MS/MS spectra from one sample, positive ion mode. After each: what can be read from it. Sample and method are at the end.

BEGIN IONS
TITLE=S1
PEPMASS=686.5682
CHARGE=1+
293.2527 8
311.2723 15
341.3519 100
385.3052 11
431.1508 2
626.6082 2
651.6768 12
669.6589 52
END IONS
The ion is C43H76NO5+. A better scan would help confirm this. Much of the strong signal is not assigned to this ion. Retention 58.3 min.

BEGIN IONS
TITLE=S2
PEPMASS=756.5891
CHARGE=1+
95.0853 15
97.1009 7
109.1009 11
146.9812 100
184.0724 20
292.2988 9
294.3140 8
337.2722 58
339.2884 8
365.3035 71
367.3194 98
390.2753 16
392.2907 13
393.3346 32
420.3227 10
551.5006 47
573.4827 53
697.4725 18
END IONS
Ion formula probably C43H83NO7P+. Retention 59.8 min.

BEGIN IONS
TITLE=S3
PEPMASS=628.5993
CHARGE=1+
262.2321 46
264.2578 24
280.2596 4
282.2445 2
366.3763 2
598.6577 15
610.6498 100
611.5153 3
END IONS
The ion is C42H78NO2+. A better scan would help confirm this. Much of the strong signal is not assigned to this ion. Retention 59.9 min.

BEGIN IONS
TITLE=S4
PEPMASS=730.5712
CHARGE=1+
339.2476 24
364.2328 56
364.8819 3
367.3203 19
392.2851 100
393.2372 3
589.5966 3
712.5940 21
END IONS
Ion formula probably C41H81NO7P+. Retention 59.4 min.

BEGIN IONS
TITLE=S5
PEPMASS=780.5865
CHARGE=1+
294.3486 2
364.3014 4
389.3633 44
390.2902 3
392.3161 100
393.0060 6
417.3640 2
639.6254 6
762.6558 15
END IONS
Ion formula probably C45H83NO7P+. Retention 58.6 min.

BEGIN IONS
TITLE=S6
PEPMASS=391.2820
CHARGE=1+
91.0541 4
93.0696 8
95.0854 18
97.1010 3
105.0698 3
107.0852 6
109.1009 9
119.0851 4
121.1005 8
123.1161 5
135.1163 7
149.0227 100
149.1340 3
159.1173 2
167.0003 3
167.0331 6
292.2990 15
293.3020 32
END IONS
C24H39O4+; most likely C24H38O4 as [M+H]+. No structure assigned. Retention 57.5 min.

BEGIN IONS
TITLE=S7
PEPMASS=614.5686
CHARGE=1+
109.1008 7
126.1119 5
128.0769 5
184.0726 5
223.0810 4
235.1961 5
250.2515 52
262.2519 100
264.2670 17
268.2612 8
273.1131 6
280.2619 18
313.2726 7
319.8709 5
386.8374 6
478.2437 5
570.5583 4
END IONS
Ion formula probably C37H76NO5+. A better scan would help confirm this. Retention 58.2 min.

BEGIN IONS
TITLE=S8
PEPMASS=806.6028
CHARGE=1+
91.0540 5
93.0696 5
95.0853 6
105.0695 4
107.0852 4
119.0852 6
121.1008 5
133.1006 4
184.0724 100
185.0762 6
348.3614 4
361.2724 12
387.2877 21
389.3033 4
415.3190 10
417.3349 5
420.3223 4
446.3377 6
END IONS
Ion formula probably C47H85NO7P+. Retention 59.3 min.

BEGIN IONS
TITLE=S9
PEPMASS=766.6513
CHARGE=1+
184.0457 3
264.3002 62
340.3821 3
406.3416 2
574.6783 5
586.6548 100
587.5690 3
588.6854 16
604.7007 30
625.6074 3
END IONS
The ion is C46H88NO7+. A better scan would help confirm this. Much of the strong signal is not assigned to this ion. Retention 58.9 min.

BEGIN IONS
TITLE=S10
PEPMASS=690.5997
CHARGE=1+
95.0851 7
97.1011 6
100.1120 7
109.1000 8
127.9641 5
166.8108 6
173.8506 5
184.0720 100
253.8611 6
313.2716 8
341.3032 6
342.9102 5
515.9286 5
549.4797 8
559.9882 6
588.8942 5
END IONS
Small ions: 100.1120 C6H14N+, 97.1011 C7H13+, 95.0851 C7H11+. No confident formula. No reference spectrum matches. Retention 58.9 min.

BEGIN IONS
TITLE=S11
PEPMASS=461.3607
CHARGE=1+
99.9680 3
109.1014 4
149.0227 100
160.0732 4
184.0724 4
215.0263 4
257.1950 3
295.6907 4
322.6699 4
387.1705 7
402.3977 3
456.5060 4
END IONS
Ion formula probably C29H49O4+. Retention 60.0 min.
Candidates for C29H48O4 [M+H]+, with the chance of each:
1-O-decyl 2-O-undecyl benzene-1,2-dicarboxylate, CCCCCCCCCCCOC(=O)c1ccccc1C(=O)OCCCCCCCCCC (13%)
1-O-decyl 2-O-(9-methyldecyl) benzene-1,2-dicarboxylate, CCCCCCCCCCOC(=O)c1ccccc1C(=O)OCCCCCCCCC(C)C (5%)
1-O-hexadecyl 2-O-(3-methylbutyl) benzene-1,2-dicarboxylate, CCCCCCCCCCCCCCCCOC(=O)c1ccccc1C(=O)OCCC(C)C (4%)
2-O-(8-methylnonyl) 1-O-undecyl benzene-1,2-dicarboxylate, CCCCCCCCCCCOC(=O)c1ccccc1C(=O)OCCCCCCCC(C)C (3%)
something else (75%)

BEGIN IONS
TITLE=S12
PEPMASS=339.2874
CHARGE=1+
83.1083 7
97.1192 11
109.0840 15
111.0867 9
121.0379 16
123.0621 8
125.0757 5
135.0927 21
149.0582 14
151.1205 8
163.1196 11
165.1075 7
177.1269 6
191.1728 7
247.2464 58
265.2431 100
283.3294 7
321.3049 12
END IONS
The ion is C21H39O3+. A better scan would help confirm this. Much of the strong signal is not assigned to this ion. Retention 58.6 min.

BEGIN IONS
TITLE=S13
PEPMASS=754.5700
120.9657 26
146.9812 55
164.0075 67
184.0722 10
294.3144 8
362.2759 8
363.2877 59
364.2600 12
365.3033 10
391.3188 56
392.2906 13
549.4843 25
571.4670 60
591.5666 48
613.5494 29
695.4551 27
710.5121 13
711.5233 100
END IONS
Ion formula probably C43H81NO7P+. Retention 59.5 min.

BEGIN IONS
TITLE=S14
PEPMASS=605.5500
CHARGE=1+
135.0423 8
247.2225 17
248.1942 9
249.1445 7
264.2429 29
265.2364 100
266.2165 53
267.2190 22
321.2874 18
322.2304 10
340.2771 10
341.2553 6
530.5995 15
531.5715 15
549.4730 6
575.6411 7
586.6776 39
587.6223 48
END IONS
The ion is C39H73O4+. A better scan would help confirm this. Much of the strong signal is not assigned to this ion. Retention 59.2 min.

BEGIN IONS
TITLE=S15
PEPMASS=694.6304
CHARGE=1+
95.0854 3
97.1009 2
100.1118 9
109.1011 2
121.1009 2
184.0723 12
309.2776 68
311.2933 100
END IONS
Ion formula probably C43H84NO5+. Retention 58.7 min.
Candidates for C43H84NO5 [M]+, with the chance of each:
CCCCCCCCC=CCCCCCCCC(=O)OCC[N+](C)(CCO)CCOC(=O)CCCCCCCCCCCCCCCCC (48%)
something else (52%)

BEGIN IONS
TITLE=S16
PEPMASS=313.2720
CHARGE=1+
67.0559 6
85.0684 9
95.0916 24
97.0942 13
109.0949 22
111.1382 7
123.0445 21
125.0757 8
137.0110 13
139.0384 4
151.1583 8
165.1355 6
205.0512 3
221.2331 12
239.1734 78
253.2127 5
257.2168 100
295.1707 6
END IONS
Ion formula probably C19H37O3+. A better scan would help confirm this. Much of the strong signal is not assigned to this ion. Retention 58.2 min.

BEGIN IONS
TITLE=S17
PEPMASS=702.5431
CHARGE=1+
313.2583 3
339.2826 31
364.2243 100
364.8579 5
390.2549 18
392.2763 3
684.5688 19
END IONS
Ion formula probably C39H77NO7P+. Class: Glycerophospholipids. Retention 57.6 min.

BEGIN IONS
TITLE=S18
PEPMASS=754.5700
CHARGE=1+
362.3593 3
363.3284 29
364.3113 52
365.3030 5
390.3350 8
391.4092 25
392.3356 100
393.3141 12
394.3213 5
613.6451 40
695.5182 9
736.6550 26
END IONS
Ion formula probably C43H81NO7P+. Retention 58.2 min.

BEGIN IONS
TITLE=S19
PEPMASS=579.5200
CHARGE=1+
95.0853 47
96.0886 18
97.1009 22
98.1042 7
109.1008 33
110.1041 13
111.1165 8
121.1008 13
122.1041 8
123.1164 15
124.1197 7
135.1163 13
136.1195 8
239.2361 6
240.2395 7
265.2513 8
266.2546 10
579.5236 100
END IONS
Small ions: 109.1008 C8H13+, 97.1009 C7H13+, 95.0853 C7H11+. No confident formula. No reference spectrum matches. Retention 58.6 min.

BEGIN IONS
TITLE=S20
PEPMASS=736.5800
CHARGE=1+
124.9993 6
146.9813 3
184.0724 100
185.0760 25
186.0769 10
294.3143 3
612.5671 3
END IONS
A weak lead: PC O-32:0;O, C40H82NO8P, [M+H]+. Retention 59.4 min.

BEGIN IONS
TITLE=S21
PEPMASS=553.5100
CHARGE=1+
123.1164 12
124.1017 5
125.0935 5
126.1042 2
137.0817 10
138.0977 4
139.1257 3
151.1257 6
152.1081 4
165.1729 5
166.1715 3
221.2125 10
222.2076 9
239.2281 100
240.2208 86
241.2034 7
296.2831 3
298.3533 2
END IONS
Small ions: 137.0817 C6H9N4+, 123.1164 C9H15+. No confident formula. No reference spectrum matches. Retention 58.3 min.

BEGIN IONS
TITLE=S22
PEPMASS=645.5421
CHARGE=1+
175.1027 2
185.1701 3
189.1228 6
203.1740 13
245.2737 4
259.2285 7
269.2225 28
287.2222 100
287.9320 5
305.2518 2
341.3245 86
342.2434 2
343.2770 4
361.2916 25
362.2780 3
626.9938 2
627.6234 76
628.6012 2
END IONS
Ion formula probably C41H73O5+. A better scan would help confirm this. Retention 58.9 min.

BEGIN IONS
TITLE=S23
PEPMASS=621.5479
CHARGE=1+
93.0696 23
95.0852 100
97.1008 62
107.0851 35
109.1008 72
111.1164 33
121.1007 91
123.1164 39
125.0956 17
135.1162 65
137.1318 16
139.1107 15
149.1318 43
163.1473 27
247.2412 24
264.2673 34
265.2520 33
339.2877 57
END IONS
Small ions: 121.1007 C9H13+, 109.1008 C8H13+, 95.0852 C7H11+. No confident formula. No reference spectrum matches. Retention 59.2 min.

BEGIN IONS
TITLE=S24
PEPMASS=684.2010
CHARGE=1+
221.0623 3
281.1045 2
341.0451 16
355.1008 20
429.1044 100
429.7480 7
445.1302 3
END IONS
Likely siloxane background ion. A better scan would help confirm this. Retention 58.5 min.

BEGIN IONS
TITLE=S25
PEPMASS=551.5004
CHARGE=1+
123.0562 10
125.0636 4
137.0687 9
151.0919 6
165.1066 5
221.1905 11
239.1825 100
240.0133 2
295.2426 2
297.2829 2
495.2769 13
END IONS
The ion is C35H67O4+. A better scan would help confirm this. Much of the strong signal is not assigned to this ion. Retention 58.2 min.

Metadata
Sample origin: Mus musculus
MS platform: LTQ Orbitrap Velos
Time: 4 days
Method: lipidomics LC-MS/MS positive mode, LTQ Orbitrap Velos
Material: lung
Data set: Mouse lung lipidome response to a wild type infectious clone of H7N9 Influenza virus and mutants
Tags: omics, lipidomics, H7N9
